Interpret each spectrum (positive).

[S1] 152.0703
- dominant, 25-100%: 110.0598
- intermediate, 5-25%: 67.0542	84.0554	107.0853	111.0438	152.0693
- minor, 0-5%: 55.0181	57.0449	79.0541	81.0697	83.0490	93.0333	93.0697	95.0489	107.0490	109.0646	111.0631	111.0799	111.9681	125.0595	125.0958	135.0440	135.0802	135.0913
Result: [M+H]+ of C8H9NO2; best candidate, uncertain: Acetaminophen, CC(=O)Nc1ccc(O)cc1. Observed at 1.4 min.
Annotated peaks: 67.0542 C5H7+ (C3H3NO2 lost) | 110.0598 C6H8NO+ (C2H2O lost) | 111.0438 C6H7O2+ (C2H3N lost) | 152.0693 C8H10NO2+ (precursor)
Structure candidates for C8H9NO2 [M+H]+, most likely first: Acetaminophen, CC(=O)Nc1ccc(O)cc1, p=51% | 3-Acetamidophenol, CC(=O)Nc1cccc(O)c1, p=13% | N-(6-oxocyclohexa-1,4-dien-1-yl)acetamide, CC(=O)NC1=CCC=CC1=O, p=3% | something else, p=33%

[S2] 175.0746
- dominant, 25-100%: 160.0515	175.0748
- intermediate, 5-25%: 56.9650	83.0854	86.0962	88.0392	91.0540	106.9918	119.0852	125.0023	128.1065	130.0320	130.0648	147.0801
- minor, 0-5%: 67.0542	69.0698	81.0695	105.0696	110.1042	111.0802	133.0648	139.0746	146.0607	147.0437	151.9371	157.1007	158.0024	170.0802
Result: Possibly a dimer of the ion at 88.0392. Neutral losses: CO to 147.0801, C2H4 to 147.0437, C2H2O to 133.0648. By mass alone: 130.0648 C9H8N+, 128.1065 C7H14NO+, 119.0852 C9H11+, 111.0802 C7H11O+, 105.0696 C8H9+, 91.0540 C7H7+, 86.0962 C5H12N+, 83.0854 C6H11+, 81.0695 C6H9+, 69.0698 C5H9+, 67.0542 C5H7+. Possible markers: 130.0648 (indole methylene), 91.0540 (benzyl or tropylium), 86.0962 (leucine or isoleucine immonium). Observed at 1.4 min.

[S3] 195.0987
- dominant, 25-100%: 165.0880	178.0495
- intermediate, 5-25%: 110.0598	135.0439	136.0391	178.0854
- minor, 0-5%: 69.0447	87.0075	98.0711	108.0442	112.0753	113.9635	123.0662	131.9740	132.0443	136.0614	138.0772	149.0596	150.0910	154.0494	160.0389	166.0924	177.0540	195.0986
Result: Tentative composition C9H16NaO3+. A better scan would help confirm this. Observed at 1.5 min.
Annotated peaks: 165.0880 C8H14NaO2+ (CH2O lost) | 195.0986 C9H16NaO3+ (precursor)

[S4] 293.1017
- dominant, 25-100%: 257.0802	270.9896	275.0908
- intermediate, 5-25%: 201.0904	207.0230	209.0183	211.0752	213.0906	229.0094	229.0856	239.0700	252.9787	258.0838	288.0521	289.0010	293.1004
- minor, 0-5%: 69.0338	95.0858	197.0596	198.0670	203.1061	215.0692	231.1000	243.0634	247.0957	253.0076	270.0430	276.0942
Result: [M+H]+ of C15H16O6; best candidate, uncertain: Altenuene, COc1cc(O)c2c(c1)C1=CC(O)C(O)CC1(C)OC2=O. Observed at 1.5 min.
Annotated peaks: 201.0904 C13H13O2+ (C2H4O4 lost) | 211.0752 C14H11O2+ (CH6O4 lost) | 213.0906 C14H13O2+ (CH4O4 lost) | 229.0856 C14H13O3+ (CH2O2 + H2O lost) | 239.0700 C15H11O3+ (3 H2O lost) | 257.0802 C15H13O4+ (2 H2O lost) | 275.0908 C15H15O5+ (H2O lost) | 293.1004 C15H17O6+ (precursor)
Structure candidates for C15H16O6 [M+H]+, most likely first: Altenuene, COc1cc(O)c2c(c1)C1=CC(O)C(O)CC1(C)OC2=O, p=60% | something else, p=40%

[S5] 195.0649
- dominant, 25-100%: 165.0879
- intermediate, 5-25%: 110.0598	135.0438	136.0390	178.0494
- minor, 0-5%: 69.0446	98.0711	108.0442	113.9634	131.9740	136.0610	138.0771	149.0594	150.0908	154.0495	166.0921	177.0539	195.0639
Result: Ion formula C10H11O4+; adduct and structure open. A better scan would help confirm this. Much of the strong signal is not assigned to this ion. Observed at 1.5 min.

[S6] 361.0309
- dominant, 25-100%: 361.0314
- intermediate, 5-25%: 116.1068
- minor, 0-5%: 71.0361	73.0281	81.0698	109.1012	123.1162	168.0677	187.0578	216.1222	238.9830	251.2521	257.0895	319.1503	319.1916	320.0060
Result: Tentative composition C15H14KO8+. This ion alone may not settle the call. Observed at 1.5 min.

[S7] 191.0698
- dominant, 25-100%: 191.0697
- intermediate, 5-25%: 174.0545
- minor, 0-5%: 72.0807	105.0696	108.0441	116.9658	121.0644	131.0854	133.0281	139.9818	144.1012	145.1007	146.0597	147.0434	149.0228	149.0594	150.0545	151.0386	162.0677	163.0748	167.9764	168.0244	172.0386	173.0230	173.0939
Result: Likely calcium adduct ion: CaC5H15N2O3+. Observed at 1.5 min.

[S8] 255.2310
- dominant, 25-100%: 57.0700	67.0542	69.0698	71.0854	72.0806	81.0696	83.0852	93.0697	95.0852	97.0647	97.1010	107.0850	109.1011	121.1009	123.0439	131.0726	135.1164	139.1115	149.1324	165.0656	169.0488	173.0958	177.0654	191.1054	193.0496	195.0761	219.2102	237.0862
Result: Ion formula C16H31O2+; adduct and structure open. Observed at 1.5 min.
Annotated peaks: 57.0700 C4H9+ (C12H22O2 lost) | 67.0542 C5H7+ (C11H24O2 lost) | 69.0698 C5H9+ (C11H22O2 lost) | 71.0854 C5H11+ (C11H20O2 lost) | 81.0696 C6H9+ (C10H22O2 lost) | 83.0852 C6H11+ (C10H20O2 lost) | 93.0697 C7H9+ (C9H22O2 lost) | 95.0852 C7H11+ (C9H20O2 lost) | 97.0647 C6H9O+ (C10H22O lost) | 97.1010 C7H13+ (C9H18O2 lost) | 107.0850 C8H11+ (C8H20O2 lost) | 109.1011 C8H13+ (C8H18O2 lost) | 121.1009 C9H13+ (C7H18O2 lost) | 135.1164 C10H15+ (C6H16O2 lost) | 139.1115 C9H15O+ (C7H16O lost) | 219.2102 C16H27+ (2 H2O lost)

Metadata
Sample origin: Alternaria
Instrument: Q Exactive
Study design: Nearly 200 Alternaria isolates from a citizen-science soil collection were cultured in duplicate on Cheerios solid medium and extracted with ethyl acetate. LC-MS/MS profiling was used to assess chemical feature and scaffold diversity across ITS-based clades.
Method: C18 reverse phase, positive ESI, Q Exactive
Time: 3 weeks
Extract: ethyl acetate
Material: fungal culture extract
Dataset: Chemical and Genetic Fungal Diversity
Accession: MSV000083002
